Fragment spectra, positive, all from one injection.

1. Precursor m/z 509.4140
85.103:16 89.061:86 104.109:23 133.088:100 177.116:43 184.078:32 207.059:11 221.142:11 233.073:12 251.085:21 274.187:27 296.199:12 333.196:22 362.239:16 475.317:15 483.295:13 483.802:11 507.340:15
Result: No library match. No confident formula. Fragments with one fitting formula: 104.109 C5H14NO+, 89.061 C4H9O2+, 85.103 C6H13+. Possible markers: 104.109 (choline), 89.061 (polyethylene glycol unit). tR 7.3 min.

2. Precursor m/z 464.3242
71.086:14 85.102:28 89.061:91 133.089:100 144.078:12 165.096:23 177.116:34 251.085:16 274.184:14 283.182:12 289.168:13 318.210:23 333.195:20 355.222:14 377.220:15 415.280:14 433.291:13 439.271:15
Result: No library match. No confident formula. Fragments with one fitting formula: 89.061 C4H9O2+, 85.102 C6H13+, 71.086 C5H11+. Possible markers: 89.061 (polyethylene glycol unit). tR 7.3 min.

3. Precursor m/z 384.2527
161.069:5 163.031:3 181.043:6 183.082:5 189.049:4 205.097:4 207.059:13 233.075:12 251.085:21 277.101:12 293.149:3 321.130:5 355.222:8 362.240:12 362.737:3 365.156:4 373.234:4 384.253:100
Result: Likely calcium adduct ion: CaC16H39N3O3Na+. tR 7.4 min.

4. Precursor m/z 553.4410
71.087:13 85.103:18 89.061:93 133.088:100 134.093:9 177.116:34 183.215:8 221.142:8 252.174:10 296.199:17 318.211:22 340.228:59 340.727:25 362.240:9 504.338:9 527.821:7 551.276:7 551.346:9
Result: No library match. No confident formula. Fragments with one fitting formula: 89.061 C4H9O2+, 85.103 C6H13+, 71.087 C5H11+. Possible markers: 89.061 (polyethylene glycol unit). tR 7.4 min.

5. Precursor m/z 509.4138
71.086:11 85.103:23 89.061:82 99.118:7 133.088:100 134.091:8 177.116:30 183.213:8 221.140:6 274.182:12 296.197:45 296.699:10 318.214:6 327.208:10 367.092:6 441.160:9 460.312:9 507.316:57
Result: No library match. No confident formula. Fragments with one fitting formula: 99.118 C7H15+, 89.061 C4H9O2+, 85.103 C6H13+, 71.086 C5H11+. Possible markers: 89.061 (polyethylene glycol unit). tR 7.5 min.

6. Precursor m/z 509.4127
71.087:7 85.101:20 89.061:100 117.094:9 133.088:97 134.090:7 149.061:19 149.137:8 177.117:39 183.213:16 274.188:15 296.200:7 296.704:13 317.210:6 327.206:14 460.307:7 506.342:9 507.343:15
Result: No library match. No confident formula. Fragments with one fitting formula: 89.061 C4H9O2+, 85.101 C6H13+, 71.087 C5H11+. Possible markers: 89.061 (polyethylene glycol unit). tR 7.6 min.

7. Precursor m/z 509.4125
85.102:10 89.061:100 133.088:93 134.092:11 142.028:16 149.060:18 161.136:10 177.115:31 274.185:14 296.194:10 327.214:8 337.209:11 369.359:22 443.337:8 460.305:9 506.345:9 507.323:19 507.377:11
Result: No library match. No confident formula. Fragments with one fitting formula: 89.061 C4H9O2+, 85.102 C6H13+. Possible markers: 89.061 (polyethylene glycol unit). tR 7.6 min.

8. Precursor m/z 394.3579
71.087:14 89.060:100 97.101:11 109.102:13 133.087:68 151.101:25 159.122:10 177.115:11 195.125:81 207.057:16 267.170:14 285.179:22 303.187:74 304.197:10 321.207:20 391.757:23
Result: Composition C21H48NO5+; not identified further. This scan alone may not settle the call. tR 7.7 min.

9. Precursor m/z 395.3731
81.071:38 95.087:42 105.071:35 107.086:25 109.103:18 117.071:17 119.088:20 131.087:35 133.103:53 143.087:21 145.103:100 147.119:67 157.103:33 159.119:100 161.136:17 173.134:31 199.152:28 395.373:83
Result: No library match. No confident formula. Fragments with one fitting formula: 109.103 C8H13+, 107.086 C8H11+, 95.087 C7H11+, 81.071 C6H9+. tR 7.8 min.

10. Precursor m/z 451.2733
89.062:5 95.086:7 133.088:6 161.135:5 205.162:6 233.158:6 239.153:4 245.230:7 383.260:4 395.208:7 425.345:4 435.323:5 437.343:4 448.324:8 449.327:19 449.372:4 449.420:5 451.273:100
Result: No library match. No confident formula. Neutral losses: C4H8 to 395.208. Fragments with one fitting formula: 95.086 C7H11+. tR 7.8 min.

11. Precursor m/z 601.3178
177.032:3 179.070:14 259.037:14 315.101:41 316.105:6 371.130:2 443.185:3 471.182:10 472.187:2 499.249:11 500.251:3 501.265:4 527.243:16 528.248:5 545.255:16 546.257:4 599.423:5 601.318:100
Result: Ion C28H51NaO10P+, likely [M+Na]+ of C28H51O10P; structure open. This scan alone may not settle the call. tR 8.2 min.
Peaks: 601.318 C28H51NaO10P+ (precursor) | 545.255 C24H43NaO10P+ | 527.243 C24H41NaO9P+ | 179.070 C10H11O3+

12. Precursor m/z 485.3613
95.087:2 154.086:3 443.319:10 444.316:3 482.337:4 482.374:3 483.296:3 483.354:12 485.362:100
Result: Composition C29H50NaO4+; not identified further. This ion alone may not settle the call. tR 8.3 min.

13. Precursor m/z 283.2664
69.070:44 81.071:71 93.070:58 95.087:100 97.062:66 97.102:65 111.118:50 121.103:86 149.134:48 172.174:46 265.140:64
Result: Best ion formula, uncertain: C18H35O2+. May be an in-source fragment. tR 8.5 min.
Peaks: 149.134 C11H17+ | 121.103 C9H13+ | 111.118 C8H15+ | 97.102 C7H13+ | 95.087 C7H11+ | 93.070 C7H9+ | 81.071 C6H9+ | 69.070 C5H9+

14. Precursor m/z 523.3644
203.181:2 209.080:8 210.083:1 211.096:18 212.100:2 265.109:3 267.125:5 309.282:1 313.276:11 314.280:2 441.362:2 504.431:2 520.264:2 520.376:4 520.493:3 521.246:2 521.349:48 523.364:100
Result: Composition C28H52NaO7+; not identified further. tR 8.5 min.

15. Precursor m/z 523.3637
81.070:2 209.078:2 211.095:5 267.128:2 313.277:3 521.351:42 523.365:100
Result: Best ion formula, uncertain: C28H52NaO7+. tR 8.6 min.

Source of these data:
Species: Homo sapiens
MS platform: impact
Material: Urine
Method: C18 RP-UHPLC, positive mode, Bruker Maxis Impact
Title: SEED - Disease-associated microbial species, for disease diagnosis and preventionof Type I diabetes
